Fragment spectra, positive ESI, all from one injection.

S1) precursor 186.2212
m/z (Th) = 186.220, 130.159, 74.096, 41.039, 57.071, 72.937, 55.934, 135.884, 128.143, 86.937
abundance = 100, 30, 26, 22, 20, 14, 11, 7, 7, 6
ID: Ion formula C12H28N+; adduct and structure open.

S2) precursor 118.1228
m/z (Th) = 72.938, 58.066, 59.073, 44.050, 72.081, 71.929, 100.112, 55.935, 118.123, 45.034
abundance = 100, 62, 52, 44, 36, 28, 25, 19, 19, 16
assignment = -, C3H8N+ loss of C3H8O, -, C2H6N+ loss of C4H10O, C4H10N+ loss of C2H6O, -, C6H14N+ loss of H2O, -, C6H16NO+ precursor, C2H5O+ loss of C4H11N
ID: Ion formula C6H16NO+; adduct and structure open. Class: Organonitrogen compounds. Estimated probability 1.00.

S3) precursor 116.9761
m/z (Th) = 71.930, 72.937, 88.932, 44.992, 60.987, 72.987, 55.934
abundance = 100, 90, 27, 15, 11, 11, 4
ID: Reads as inorganic or metal-containing ion. Estimated probability 0.80.

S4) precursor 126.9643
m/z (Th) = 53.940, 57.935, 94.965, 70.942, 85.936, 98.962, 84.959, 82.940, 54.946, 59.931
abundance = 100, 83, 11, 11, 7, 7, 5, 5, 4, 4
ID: Reads as inorganic or metal-containing ion. Estimated probability 0.80.

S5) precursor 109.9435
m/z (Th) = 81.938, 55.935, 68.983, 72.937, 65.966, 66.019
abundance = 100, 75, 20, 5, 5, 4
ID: Reads as inorganic or metal-containing ion. Estimated probability 0.80.

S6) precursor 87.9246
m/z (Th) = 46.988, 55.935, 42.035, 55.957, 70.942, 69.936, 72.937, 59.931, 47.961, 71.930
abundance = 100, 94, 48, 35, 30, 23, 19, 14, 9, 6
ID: Reads as inorganic or metal-containing ion. Estimated probability 0.80.

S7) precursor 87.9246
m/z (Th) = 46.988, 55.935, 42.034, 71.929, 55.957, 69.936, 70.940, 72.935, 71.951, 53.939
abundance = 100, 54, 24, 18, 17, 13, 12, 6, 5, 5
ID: Reads as inorganic or metal-containing ion. Estimated probability 0.80.

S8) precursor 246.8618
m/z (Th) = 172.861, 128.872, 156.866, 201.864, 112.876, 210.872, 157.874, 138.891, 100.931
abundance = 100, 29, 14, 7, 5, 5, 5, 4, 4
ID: Reads as inorganic or metal-containing ion. Estimated probability 0.80.

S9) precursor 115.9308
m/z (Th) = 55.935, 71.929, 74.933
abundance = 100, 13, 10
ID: Reads as inorganic or metal-containing ion. Estimated probability 0.80.

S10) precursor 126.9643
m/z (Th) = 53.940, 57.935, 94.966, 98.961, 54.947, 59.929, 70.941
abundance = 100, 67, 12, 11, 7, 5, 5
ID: Reads as inorganic or metal-containing ion. Estimated probability 0.80.

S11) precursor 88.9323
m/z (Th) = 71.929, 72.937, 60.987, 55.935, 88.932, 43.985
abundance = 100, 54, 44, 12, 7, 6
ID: Reads as inorganic or metal-containing ion. Estimated probability 0.80.

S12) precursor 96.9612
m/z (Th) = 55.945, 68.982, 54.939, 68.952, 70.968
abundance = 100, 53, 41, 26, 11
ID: Reads as inorganic or metal-containing ion. Estimated probability 0.80.

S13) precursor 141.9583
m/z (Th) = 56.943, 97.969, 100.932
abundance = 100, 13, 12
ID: Reads as inorganic or metal-containing ion. Estimated probability 0.80.

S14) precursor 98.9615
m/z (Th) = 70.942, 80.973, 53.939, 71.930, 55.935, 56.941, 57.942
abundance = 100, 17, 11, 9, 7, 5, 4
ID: Reads as inorganic or metal-containing ion. Estimated probability 0.80.

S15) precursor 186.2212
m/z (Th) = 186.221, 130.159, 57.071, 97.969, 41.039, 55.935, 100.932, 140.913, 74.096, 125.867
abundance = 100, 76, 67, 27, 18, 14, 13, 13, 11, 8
assignment = C12H28N+ precursor, C8H20N+ loss of C4H8, C4H9+, -, C3H5+, -, -, -, C4H12N+, -
ID: Best ion formula, uncertain: C12H28N+. This spectrum alone may not be enough to confirm it. Estimated probability 0.71.

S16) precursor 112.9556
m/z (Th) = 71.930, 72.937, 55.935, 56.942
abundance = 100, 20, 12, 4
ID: Reads as inorganic or metal-containing ion. Estimated probability 0.80.

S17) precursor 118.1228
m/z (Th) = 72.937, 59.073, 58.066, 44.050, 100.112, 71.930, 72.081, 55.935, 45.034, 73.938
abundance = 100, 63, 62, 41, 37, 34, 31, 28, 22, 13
assignment = -, -, C3H8N+ loss of C3H8O, C2H6N+ loss of C4H10O, C6H14N+ loss of H2O, -, C4H10N+ loss of C2H6O, -, C2H5O+ loss of C4H11N, -
ID: Ion formula C6H16NO+; adduct and structure open. Class: Organonitrogen compounds. Estimated probability 1.00.

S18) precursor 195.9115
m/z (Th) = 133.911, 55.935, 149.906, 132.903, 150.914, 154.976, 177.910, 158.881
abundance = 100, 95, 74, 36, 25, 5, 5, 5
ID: Reads as inorganic or metal-containing ion. Estimated probability 0.80.

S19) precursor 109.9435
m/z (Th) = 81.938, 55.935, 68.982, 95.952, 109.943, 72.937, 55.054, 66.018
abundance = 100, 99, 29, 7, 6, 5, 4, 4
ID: Reads as inorganic or metal-containing ion. Estimated probability 0.80.

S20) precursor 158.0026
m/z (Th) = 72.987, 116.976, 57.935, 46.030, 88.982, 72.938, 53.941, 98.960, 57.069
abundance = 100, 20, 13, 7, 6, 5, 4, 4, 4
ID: Reads as inorganic or metal-containing ion. Estimated probability 0.80.

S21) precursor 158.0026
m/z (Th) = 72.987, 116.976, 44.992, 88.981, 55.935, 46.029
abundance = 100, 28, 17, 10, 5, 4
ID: Reads as inorganic or metal-containing ion. Estimated probability 0.80.

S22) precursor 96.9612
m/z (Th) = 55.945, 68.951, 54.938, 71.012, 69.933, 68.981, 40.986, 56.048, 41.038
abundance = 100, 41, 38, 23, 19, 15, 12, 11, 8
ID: Reads as inorganic or metal-containing ion. Estimated probability 0.80.

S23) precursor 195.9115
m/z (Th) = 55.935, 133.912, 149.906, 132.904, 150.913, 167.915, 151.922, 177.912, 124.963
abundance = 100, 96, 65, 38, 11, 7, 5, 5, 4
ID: Reads as inorganic or metal-containing ion. Estimated probability 0.80.

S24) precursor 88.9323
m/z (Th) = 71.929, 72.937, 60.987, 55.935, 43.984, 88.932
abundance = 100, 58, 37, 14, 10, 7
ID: Reads as inorganic or metal-containing ion. Estimated probability 0.80.

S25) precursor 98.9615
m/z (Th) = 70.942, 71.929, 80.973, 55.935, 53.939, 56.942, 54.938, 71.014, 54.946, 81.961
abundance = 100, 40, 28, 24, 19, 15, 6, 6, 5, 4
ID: Reads as inorganic or metal-containing ion. Estimated probability 0.80.

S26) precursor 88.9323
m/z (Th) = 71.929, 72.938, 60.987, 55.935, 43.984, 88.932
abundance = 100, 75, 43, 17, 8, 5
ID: Reads as inorganic or metal-containing ion. Estimated probability 0.80.

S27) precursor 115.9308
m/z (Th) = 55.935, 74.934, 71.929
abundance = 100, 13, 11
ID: Reads as inorganic or metal-containing ion. Estimated probability 0.80.

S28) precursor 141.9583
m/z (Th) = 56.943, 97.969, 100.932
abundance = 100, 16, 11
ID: Reads as inorganic or metal-containing ion. Estimated probability 0.80.

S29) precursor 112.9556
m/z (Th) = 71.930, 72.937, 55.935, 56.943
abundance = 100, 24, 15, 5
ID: Reads as inorganic or metal-containing ion. Estimated probability 0.80.

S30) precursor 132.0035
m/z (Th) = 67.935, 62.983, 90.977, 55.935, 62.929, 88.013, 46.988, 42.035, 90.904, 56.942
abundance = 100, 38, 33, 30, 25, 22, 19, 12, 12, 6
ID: Reads as inorganic or metal-containing ion. Estimated probability 0.80.

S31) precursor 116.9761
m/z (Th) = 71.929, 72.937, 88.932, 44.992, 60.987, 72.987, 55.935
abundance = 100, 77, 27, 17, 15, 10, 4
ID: Reads as inorganic or metal-containing ion. Estimated probability 0.80.

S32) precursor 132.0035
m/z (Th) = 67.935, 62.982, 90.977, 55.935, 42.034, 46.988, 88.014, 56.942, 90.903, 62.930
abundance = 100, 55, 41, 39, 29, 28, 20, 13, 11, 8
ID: Reads as inorganic or metal-containing ion. Estimated probability 0.80.

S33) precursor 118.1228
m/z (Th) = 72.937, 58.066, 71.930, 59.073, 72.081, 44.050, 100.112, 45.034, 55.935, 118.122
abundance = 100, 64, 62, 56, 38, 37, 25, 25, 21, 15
assignment = -, C3H8N+ loss of C3H8O, -, -, C4H10N+ loss of C2H6O, C2H6N+ loss of C4H10O, C6H14N+ loss of H2O, C2H5O+ loss of C4H11N, -, C6H16NO+ precursor
ID: Ion formula C6H16NO+; adduct and structure open. Class: Organonitrogen compounds. Estimated probability 1.00.

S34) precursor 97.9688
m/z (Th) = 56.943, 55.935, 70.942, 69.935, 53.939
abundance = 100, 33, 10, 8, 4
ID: Reads as inorganic or metal-containing ion. Estimated probability 0.80.

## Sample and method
Organism or sample type: Homo sapiens
Instrument: 6545 Q-TOF LC/MS
Title: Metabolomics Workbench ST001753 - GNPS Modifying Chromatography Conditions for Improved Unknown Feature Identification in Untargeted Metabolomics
Keywords: GNPS
